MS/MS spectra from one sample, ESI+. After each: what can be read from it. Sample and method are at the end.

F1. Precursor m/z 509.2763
Peak: 509.276, Intensity: 100 "C28H37N4O5+ precursor"
Peak: 281.080, Intensity: 19
Peak: 155.118, Intensity: 17 "C8H15N2O+"
Peak: 98.097, Intensity: 12 "C6H12N+"
Peak: 229.203, Intensity: 6 "C11H25N4O+"
Peak: 267.065, Intensity: 6 "C16H11O4+"
Peak: 129.139, Intensity: 4 "C7H17N2+"
Peak: 324.066, Intensity: 4
Peak: 355.759, Intensity: 4
Peak: 373.091, Intensity: 4
Peak: 102.868, Intensity: 4
Peak: 401.812, Intensity: 4
Peak: 196.080, Intensity: 4
Peak: 100.075, Intensity: 3 "C5H10NO+"
Assignment: Likely formula C28H36N4O5 ([M+H]+, ion C28H37N4O5+). A better scan would help confirm this. (p = 0.90). RT = 111 s

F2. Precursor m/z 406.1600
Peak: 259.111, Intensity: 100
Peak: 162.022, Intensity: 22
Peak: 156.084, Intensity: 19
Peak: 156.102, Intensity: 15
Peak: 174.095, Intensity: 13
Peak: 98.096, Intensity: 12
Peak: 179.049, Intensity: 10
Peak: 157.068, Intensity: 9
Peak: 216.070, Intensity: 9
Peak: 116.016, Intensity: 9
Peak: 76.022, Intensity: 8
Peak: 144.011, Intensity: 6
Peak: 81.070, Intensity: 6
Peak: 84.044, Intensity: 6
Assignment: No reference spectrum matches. Formula: undetermined. Fragments with one fitting formula: 156.102 C8H14NO2+, 98.096 C6H12N+, 84.044 C4H6NO+, 81.070 C6H9+. RT = 115 s

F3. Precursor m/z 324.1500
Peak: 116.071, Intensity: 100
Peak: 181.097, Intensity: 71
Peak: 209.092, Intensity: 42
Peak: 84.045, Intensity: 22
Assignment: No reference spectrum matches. Formula: undetermined. Fragments with one fitting formula: 116.071 C5H10NO2+, 84.045 C4H6NO+. Often a marker: 84.045 (glutamate or glutamine fragment); isomers are possible. RT = 40 s

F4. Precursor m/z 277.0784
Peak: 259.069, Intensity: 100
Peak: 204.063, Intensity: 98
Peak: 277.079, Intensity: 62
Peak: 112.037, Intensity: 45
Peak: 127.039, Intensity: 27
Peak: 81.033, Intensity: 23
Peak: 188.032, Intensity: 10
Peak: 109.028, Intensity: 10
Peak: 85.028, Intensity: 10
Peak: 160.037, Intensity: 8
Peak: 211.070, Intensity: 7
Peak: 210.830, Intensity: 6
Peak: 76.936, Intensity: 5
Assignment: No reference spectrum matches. Formula: undetermined. Precursor loses H2O to 259.069. Fragments with one fitting formula: 85.028 C4H5O2+. RT = 35 s

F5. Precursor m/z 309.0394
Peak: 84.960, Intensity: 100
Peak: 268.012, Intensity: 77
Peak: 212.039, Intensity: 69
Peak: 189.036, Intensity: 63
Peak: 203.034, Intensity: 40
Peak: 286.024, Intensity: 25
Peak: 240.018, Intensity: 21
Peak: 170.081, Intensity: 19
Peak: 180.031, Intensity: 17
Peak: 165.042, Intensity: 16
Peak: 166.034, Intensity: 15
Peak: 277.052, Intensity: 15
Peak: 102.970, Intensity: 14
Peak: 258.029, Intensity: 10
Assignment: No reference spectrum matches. Formula: undetermined. Fragments with one fitting formula: 170.081 C8H12NO3+. RT = 155 s

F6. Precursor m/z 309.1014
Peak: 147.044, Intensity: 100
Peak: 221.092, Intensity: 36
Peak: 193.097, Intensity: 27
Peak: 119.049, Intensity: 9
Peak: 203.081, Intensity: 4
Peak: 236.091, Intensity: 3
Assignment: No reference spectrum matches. Formula candidates: C13H17N4O3S+ 0.73. The first would be C13H16N4O3S as [M+H]+. Under C13H17N4O3S+: assigned ions: 221.092 C11H13N2O3+, 193.097 C10H13N2O2+, 147.044 C9H7O2+, 119.049 C8H7O+. RT = 102 s

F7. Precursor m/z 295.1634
Peak: 295.164, Intensity: 100 "C15H23N2O4+ precursor"
Peak: 86.097, Intensity: 79 "C5H12N+"
Peak: 211.071, Intensity: 14 "C9H11N2O4+ loss of C6H12"
Peak: 263.103, Intensity: 9
Peak: 190.087, Intensity: 4 "C11H12NO2+ loss of C4H11NO2"
Peak: 259.092, Intensity: 4
Peak: 194.045, Intensity: 4 "C9H8NO4+ loss of C6H15N"
Peak: 208.097, Intensity: 3
Peak: 162.092, Intensity: 3
Assignment: Tentatively Ile-Tyr, CCC(C)C(N)C(=O)NC(Cc1ccc(O)cc1)C(=O)O or a related isomer (C15H22N2O4, [M+H]+). (p = 0.51). RT = 39 s.
Candidates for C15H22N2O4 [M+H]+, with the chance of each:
  H-Leu-Tyr-OH, CC(C)CC(N)C(=O)NC(Cc1ccc(O)cc1)C(=O)O 0.15
  Ile-Tyr, CCC(C)C(N)C(=O)NC(Cc1ccc(O)cc1)C(=O)O 0.05
  other 0.80

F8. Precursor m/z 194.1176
Peak: 194.118, Intensity: 100 "C11H16NO2+ precursor"
Peak: 135.044, Intensity: 45 "C8H7O2+ loss of C3H9N"
Peak: 166.050, Intensity: 27
Peak: 110.060, Intensity: 5 "C6H8NO+ loss of C5H8O"
Peak: 95.049, Intensity: 4 "C6H7O+ loss of C5H9NO"
Peak: 138.055, Intensity: 4 "C7H8NO2+ loss of C4H8"
Peak: 107.049, Intensity: 3 "C7H7O+ loss of C4H9NO"
Peak: 122.060, Intensity: 3 "C7H8NO+ loss of C4H8O"
Peak: 123.044, Intensity: 2 "C7H7O2+ loss of C4H9N"
Assignment: [M+H]+ of C11H15NO2; best candidate, uncertain: 2-phenyl-2-(propylamino)acetic acid, CCCNC(C(=O)O)c1ccccc1. (p = 0.66). RT = 110 s.
Candidates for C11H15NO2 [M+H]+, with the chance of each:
  2-phenyl-2-(propylamino)acetic acid, CCCNC(C(=O)O)c1ccccc1 0.66
  other 0.34

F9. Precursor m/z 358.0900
Peak: 196.037, Intensity: 100 "C7H11KNO3+ loss of C6H10O5"
Peak: 358.089, Intensity: 62 "C13H21KNO8+ precursor"
Peak: 193.061, Intensity: 12
Peak: 308.086, Intensity: 8
Peak: 340.142, Intensity: 7
Peak: 264.099, Intensity: 7
Peak: 165.155, Intensity: 6
Peak: 137.837, Intensity: 5
Assignment: Tentative composition C13H21KNO8+. This ion alone may not settle the call. (p = 0.51). RT = 34 s

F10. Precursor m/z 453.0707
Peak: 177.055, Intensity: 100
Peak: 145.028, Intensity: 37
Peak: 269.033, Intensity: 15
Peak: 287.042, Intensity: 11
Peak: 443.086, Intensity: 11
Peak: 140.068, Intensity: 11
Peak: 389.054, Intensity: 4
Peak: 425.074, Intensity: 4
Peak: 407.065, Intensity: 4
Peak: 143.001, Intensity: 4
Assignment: Likely calcium adduct ion: CaC18H21O11+. (p = 0.58). RT = 111 s

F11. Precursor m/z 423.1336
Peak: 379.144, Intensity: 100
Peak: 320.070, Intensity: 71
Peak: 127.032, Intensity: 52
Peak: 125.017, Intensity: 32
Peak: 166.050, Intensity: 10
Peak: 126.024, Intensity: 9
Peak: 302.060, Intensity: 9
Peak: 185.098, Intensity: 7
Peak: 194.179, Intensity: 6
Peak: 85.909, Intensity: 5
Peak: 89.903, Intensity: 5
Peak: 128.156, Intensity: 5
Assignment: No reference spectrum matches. Formula candidates: C18H23N4O6S+ 0.53. The first would be C18H22N4O6S as [M+H]+. Under C18H23N4O6S+: assigned ions: 379.144 C17H23N4O4S+, 320.070 C14H14N3O4S+, 302.060 C14H12N3O3S+, 166.050 C8H8NO3+, 127.032 C5H7N2S+, 125.017 C5H5N2S+. Precursor loses CO2 to 379.144. RT = 38 s

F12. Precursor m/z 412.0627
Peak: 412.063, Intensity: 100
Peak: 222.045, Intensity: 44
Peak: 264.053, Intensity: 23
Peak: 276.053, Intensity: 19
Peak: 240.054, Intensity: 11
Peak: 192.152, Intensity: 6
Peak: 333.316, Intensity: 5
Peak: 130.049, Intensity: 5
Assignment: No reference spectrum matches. Formula candidates: C12H24NNaO7PS2+ 0.15. Fragments with one fitting formula: 130.049 C5H8NO3+. RT = 33 s

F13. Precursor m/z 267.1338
Peak: 121.065, Intensity: 100 "C8H9O+ loss of C5H10N2O3"
Peak: 250.107, Intensity: 22 "C13H16NO4+ loss of NH3"
Peak: 138.091, Intensity: 20 "C8H12NO+ loss of C5H7NO3"
Peak: 130.050, Intensity: 17 "C5H8NO3+ loss of C8H11NO"
Peak: 267.135, Intensity: 16 "C13H19N2O4+ precursor"
Peak: 84.044, Intensity: 12 "C4H6NO+ loss of C9H13NO3"
Peak: 120.081, Intensity: 4 "C8H10N+ loss of C5H9NO4"
Peak: 221.128, Intensity: 3
Assignment: [M+H]+ of C13H18N2O4, probably gamma-glutamyltyramine, NC(CCC(=O)NCCc1ccc(O)cc1)C(=O)O. (p = 0.72). RT = 42 s.
Candidates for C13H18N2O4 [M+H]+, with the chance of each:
  gamma-glutamyltyramine, NC(CCC(=O)NCCc1ccc(O)cc1)C(=O)O 0.72
  NC(=O)CCC(NCCc1ccc(O)cc1)C(=O)O 0.03
  other 0.25

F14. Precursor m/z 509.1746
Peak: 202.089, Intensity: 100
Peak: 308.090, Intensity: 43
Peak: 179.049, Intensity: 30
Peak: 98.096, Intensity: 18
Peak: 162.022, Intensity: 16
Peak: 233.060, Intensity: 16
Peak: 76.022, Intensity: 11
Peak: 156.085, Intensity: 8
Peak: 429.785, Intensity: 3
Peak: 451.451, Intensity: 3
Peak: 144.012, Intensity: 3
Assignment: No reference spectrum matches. Formula candidates: C27H29N2O6S+ 0.17. Fragments with one fitting formula: 98.096 C6H12N+. RT = 105 s

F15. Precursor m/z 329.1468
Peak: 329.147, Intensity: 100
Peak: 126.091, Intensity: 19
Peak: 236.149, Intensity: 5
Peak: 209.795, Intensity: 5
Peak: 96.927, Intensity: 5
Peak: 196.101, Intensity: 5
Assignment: Tentative composition C16H22N2NaO4+. A better scan would help confirm this. RT = 50 s

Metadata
Organism: Zea mays, Bacillus subtilis
Acquired on: Q-Exactive
Preparation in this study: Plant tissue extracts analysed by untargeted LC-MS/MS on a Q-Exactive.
Material: root
Time: time point T2
Data set: Corn Time Laps II
Keywords: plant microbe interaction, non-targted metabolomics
